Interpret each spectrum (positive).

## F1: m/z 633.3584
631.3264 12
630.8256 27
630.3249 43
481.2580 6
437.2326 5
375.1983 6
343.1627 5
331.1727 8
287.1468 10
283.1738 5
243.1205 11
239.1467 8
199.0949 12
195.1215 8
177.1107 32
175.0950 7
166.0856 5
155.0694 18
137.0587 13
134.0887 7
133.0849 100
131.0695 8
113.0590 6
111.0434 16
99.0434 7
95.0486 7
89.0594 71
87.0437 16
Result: Small ions: 89.0594 C4H9O2+, 87.0437 C4H7O2+. Possible markers: 89.0594 (polyethylene glycol unit). Retention 4.4 min.

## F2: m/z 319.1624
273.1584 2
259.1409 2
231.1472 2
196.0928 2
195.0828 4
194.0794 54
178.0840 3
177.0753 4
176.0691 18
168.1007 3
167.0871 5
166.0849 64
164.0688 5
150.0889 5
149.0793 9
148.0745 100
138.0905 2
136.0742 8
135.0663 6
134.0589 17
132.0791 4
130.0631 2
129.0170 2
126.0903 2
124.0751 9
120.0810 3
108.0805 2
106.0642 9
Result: Fragment formulas: 176.0691 C10H10NO2+, 166.0849 C9H12NO2+, 148.0745 C9H10NO+, 134.0589 C8H8NO+. C17H23N2O4+; most likely C17H22N2O4 as [M+H]+. No structure assigned. Estimated probability 0.88. Retention 4.4 min.

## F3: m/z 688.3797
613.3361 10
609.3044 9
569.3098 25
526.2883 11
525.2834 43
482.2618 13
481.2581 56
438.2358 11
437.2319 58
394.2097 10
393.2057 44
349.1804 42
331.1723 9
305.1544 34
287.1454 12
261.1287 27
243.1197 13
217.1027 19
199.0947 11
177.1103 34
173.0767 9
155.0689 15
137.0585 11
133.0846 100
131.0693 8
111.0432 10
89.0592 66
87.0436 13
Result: Small ions: 89.0592 C4H9O2+, 87.0436 C4H7O2+. Possible markers: 89.0592 (polyethylene glycol unit). Retention 4.5 min.

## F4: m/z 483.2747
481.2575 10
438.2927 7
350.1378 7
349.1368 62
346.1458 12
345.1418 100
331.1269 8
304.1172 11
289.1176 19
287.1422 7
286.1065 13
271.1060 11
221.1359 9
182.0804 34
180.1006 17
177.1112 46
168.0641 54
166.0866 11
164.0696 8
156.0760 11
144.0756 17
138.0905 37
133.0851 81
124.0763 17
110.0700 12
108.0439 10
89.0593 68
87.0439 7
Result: Small ions: 144.0756 C5H10N3O2+, 124.0763 C7H10NO+, 89.0593 C4H9O2+. Possible markers: 89.0593 (polyethylene glycol unit). Retention 4.4 min.

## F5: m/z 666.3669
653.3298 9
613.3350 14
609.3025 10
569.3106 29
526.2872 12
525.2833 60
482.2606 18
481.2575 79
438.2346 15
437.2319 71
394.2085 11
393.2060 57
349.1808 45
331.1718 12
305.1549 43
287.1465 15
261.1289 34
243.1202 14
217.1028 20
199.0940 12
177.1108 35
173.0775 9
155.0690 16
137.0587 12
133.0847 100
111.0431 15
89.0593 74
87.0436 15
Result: Small ions: 89.0593 C4H9O2+, 87.0436 C4H7O2+. Possible markers: 89.0593 (polyethylene glycol unit). Retention 4.4 min.

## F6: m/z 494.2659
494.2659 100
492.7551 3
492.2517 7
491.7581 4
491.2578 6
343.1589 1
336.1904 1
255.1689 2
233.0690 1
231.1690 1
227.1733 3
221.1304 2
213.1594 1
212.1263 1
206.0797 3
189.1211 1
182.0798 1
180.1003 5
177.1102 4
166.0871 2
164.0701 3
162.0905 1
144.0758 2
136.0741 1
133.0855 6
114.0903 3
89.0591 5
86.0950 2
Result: Small ions: 144.0758 C5H10N3O2+, 89.0591 C4H9O2+. Possible markers: 89.0591 (polyethylene glycol unit). Retention 4.4 min.

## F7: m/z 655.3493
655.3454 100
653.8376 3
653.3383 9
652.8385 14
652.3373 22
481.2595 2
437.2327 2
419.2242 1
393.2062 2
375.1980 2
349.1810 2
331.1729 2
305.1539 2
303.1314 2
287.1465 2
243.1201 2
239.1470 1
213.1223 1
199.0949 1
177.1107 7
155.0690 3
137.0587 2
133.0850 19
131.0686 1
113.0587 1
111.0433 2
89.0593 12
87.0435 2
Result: Small ions: 89.0593 C4H9O2+, 87.0435 C4H7O2+. Possible markers: 89.0593 (polyethylene glycol unit). Retention 4.4 min.

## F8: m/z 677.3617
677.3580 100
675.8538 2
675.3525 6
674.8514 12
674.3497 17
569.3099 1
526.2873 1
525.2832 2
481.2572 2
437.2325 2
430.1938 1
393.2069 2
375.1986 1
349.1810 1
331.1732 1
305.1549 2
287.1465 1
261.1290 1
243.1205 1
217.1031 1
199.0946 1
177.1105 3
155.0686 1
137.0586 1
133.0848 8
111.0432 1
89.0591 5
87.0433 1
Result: Small ions: 89.0591 C4H9O2+, 87.0433 C4H7O2+. Possible markers: 89.0591 (polyethylene glycol unit). Retention 4.4 min.

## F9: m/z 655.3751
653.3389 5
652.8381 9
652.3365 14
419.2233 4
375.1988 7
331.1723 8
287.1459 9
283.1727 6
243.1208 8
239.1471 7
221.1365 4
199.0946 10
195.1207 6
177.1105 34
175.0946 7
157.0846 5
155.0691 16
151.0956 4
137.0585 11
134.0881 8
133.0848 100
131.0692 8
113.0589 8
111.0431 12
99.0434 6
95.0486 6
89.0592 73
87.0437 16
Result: Small ions: 89.0592 C4H9O2+, 87.0437 C4H7O2+. Possible markers: 89.0592 (polyethylene glycol unit). Retention 4.4 min.

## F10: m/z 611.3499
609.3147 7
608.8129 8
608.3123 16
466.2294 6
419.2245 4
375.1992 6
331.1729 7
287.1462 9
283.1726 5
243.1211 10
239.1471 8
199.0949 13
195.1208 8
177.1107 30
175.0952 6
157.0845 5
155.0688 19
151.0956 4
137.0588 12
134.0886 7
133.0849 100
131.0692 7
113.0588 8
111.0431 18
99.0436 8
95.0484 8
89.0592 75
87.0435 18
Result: Small ions: 89.0592 C4H9O2+, 87.0435 C4H7O2+. Possible markers: 89.0592 (polyethylene glycol unit). Retention 4.4 min.

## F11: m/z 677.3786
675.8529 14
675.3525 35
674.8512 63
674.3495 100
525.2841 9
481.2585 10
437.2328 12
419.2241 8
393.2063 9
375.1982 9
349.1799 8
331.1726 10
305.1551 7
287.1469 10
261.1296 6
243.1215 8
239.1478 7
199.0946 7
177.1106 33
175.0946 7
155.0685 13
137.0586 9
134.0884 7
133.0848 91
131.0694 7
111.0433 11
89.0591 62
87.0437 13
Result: Small ions: 89.0591 C4H9O2+, 87.0437 C4H7O2+. Possible markers: 89.0591 (polyethylene glycol unit). Retention 4.4 min.

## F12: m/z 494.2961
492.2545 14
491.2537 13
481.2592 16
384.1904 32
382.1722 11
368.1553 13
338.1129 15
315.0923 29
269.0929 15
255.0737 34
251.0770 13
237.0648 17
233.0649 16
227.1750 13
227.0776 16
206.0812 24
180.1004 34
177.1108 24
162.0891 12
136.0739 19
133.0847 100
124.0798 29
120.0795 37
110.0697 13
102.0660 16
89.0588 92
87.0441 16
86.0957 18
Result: Small ions: 89.0588 C4H9O2+, 87.0441 C4H7O2+, 86.0957 C5H12N+. Possible markers: 89.0588 (polyethylene glycol unit), 86.0957 (leucine or isoleucine immonium). Retention 4.4 min.

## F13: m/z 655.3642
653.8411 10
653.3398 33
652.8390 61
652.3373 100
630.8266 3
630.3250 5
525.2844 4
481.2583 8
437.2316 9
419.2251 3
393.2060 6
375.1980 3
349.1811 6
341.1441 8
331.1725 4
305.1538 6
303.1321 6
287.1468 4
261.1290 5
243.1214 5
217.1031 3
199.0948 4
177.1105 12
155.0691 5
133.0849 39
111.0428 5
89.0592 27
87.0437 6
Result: Small ions: 89.0592 C4H9O2+, 87.0437 C4H7O2+. Possible markers: 89.0592 (polyethylene glycol unit). Retention 4.4 min.

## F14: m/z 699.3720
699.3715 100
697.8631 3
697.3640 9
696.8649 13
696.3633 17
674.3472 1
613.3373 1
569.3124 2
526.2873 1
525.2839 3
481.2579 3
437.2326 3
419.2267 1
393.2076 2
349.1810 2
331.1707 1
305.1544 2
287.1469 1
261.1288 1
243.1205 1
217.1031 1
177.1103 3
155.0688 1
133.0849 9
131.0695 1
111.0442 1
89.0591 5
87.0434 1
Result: Small ions: 89.0591 C4H9O2+, 87.0434 C4H7O2+. Possible markers: 89.0591 (polyethylene glycol unit). Retention 4.4 min.

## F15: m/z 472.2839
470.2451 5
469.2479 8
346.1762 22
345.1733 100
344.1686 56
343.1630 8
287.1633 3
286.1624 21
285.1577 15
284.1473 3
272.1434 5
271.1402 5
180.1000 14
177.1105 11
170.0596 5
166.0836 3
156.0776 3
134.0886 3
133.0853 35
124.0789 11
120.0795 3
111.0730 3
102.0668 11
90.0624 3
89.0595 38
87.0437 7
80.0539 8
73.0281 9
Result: Small ions: 89.0595 C4H9O2+, 87.0437 C4H7O2+, 73.0281 C3H5O2+. Possible markers: 89.0595 (polyethylene glycol unit). Retention 4.4 min.

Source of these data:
Source: Homo sapiens
MS platform: maXis
Study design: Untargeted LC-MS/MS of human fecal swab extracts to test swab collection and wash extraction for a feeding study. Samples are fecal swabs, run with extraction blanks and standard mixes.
Sample: material: feces (swab extract); method: C18 RP-UHPLC, positive ESI, Bruker maXis Impact HD; extract: 90% ethanol, resuspended in 50% methanol
Study: feeding study
